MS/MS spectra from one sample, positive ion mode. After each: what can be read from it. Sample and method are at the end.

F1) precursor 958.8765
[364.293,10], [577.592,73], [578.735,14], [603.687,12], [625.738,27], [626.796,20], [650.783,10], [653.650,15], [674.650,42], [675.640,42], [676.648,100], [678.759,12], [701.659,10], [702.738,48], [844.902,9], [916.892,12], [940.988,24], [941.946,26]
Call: Tentative composition C61H116NO6+. RT = 4249 s

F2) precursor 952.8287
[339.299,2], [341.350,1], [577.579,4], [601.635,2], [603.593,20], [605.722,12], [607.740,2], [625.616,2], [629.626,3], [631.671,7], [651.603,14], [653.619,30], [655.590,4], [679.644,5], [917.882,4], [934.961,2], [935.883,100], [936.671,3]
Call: The ion is C61H110NO6+. This scan alone may not settle the call. Some main peaks are unassigned, so the spectrum may be mixed. RT = 4251 s

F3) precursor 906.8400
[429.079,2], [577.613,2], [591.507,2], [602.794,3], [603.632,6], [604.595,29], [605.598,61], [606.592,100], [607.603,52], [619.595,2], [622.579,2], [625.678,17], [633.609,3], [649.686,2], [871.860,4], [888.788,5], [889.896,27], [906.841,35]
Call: Tentative composition C57H110NO6+. What was isolated is the M+2 isotope of that ion. RT = 4252 s

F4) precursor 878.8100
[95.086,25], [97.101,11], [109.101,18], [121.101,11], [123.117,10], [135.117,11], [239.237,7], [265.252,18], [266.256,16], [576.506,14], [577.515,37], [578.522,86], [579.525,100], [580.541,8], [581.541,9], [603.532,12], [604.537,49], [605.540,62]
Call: Tentative composition C55H106NO6+. What was isolated is the M+2 isotope of that ion. Estimated probability 0.60. RT = 4264 s

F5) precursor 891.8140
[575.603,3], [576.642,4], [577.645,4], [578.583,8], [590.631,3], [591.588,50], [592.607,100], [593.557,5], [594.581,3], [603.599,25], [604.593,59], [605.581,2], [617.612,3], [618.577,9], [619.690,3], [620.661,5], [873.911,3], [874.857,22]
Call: Tentative composition C56H108NO6+. What was isolated is the M+1 isotope of that ion. RT = 4267 s

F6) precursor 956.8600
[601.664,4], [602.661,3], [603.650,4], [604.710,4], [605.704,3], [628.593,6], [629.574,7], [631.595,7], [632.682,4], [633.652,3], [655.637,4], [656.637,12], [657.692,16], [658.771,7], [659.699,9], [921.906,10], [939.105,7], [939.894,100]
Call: Tentative composition C61H114NO6+. Some main peaks are unassigned, so the spectrum may be mixed. RT = 4271 s

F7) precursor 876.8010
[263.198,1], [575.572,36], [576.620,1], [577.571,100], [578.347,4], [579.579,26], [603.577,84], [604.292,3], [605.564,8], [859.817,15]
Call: The ion is C55H106NO6+. This scan alone may not settle the call. RT = 4273 s

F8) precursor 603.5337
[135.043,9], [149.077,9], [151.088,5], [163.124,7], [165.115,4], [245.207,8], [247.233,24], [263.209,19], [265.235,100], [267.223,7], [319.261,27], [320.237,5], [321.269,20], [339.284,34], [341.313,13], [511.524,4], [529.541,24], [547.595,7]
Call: Tentative composition C39H71O4+. Some main peaks are unassigned, so the spectrum may be mixed. RT = 4273 s

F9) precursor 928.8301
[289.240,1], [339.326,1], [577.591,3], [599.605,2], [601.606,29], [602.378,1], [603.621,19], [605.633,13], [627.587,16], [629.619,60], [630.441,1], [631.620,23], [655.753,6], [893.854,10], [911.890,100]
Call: Tentative composition C59H110NO6+. RT = 4276 s

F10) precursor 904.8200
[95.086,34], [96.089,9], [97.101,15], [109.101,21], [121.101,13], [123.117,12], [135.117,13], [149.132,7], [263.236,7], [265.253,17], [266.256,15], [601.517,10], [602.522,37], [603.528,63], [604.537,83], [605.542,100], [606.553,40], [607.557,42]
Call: The ion is C57H108NO6+. What was isolated is the M+2 isotope of that ion. RT = 4278 s

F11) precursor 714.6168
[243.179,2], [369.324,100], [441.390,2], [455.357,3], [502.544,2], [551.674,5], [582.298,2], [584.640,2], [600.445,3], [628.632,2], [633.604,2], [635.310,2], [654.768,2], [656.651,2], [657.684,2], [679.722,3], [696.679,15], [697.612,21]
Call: Tentative composition C49H80NO2+. This scan alone may not settle the call. Some main peaks are unassigned, so the spectrum may be mixed. RT = 4279 s

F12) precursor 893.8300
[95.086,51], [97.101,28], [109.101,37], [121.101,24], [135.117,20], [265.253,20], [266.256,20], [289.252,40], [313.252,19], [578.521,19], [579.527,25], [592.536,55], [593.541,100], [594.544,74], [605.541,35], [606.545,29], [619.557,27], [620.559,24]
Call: Tentative composition C55H109N2O6+. Another ion of the same compound would help confirm this. Estimated probability 0.88. RT = 4279 s.
Annotated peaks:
620.559: C39H74NO4+
619.557: C39H73NO4+•
606.545: C38H72NO4+
605.541: C38H71NO4+•
594.544: C37H72NO4+
313.252: C22H33O+
289.252: C20H33O+
265.253: C18H33O+
135.117: C10H15+
121.101: C9H13+
109.101: C8H13+
97.101: C7H13+
95.086: C7H11+

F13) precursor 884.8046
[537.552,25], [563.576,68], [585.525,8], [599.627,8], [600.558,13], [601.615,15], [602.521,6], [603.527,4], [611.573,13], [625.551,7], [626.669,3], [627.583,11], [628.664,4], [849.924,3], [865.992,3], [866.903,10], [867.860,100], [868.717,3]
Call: Tentative composition C57H106NO5+. RT = 4282 s

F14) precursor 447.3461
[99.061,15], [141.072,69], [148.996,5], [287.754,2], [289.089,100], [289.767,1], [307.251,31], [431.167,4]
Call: Tentative composition C28H47O4+. This scan alone may not settle the call. Some main peaks are unassigned, so the spectrum may be mixed. RT = 4284 s

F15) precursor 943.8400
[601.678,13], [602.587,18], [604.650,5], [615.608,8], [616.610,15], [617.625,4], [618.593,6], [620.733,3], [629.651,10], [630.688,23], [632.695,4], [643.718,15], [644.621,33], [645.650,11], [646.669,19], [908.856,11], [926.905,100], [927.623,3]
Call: Tentative composition C59H111N2O6+. Another ion of the same compound would help confirm this. RT = 4284 s

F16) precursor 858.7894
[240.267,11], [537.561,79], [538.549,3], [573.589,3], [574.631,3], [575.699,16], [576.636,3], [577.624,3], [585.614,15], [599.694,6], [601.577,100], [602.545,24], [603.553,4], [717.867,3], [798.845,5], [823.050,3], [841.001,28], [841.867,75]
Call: Tentative composition C55H104NO5+. RT = 4285 s.
Annotated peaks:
601.577: C37H77O5+
537.561: C36H73O2+

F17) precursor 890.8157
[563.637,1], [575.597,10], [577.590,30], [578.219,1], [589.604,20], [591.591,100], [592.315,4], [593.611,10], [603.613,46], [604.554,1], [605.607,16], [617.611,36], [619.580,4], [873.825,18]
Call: The ion is C56H108NO6+. This scan alone may not settle the call. RT = 4286 s

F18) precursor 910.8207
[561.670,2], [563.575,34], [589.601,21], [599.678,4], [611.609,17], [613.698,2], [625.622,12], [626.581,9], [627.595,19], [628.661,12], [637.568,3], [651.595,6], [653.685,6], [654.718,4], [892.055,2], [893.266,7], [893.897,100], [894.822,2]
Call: Tentative composition C59H108NO5+. This scan alone may not settle the call. RT = 4287 s

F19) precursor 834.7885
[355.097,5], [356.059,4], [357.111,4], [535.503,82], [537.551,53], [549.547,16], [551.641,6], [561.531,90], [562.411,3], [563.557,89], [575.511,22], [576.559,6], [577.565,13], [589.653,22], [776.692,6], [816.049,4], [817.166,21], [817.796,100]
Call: Tentative composition C53H104NO5+. RT = 4288 s

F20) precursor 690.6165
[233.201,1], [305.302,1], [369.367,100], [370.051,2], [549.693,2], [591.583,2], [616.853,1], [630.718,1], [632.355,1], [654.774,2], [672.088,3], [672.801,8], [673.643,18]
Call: Tentative composition C47H80NO2+. This scan alone may not settle the call. Some main peaks are unassigned, so the spectrum may be mixed. RT = 4290 s

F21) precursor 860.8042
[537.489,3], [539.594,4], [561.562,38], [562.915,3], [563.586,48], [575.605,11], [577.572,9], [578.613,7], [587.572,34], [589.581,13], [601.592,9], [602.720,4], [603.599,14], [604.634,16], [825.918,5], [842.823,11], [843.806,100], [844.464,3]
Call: Tentative composition C55H106NO5+. Estimated probability 0.80. RT = 4290 s.
Annotated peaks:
843.806: C55H105NO4+•
601.592: C41H77O2+
561.562: C38H73O2+

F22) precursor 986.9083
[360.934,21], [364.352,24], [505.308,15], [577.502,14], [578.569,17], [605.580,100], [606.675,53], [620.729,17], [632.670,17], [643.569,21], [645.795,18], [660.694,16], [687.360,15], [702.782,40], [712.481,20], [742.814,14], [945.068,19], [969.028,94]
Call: Tentative composition C63H120NO6+. RT = 4296 s

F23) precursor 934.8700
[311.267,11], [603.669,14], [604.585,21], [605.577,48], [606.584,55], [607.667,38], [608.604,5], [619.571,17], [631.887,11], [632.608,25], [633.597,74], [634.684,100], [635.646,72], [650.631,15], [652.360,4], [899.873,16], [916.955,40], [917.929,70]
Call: Tentative composition C59H114NO6+. What was isolated is the M+2 isotope of that ion. RT = 4298 s

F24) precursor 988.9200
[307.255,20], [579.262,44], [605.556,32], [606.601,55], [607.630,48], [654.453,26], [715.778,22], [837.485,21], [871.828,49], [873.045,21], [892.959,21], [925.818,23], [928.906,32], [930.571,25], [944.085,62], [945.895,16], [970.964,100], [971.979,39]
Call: Tentative composition C63H120NO6+. What was isolated is the M+2 isotope of that ion. RT = 4303 s

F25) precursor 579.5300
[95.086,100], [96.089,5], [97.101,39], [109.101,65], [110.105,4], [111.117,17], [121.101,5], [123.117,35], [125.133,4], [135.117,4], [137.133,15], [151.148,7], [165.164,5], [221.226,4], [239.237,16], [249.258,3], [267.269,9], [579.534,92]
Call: Tentative composition C37H71O4+. RT = 4305 s.
Annotated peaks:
579.534: C37H71O4+ (precursor)
267.269: C18H35O+
239.237: C16H31O+
165.164: C12H21+
151.148: C11H19+
137.133: C10H17+
125.133: C9H17+
123.117: C9H15+
121.101: C9H13+
111.117: C8H15+
109.101: C8H13+
97.101: C7H13+
95.086: C7H11+

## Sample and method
Sample origin: Mus musculus
Acquired on: LTQ Orbitrap Velos
Run details: time: 4 days; method: lipidomics LC-MS/MS positive mode, LTQ Orbitrap Velos; treatment: mock infection (PBS); material: lung
Dataset: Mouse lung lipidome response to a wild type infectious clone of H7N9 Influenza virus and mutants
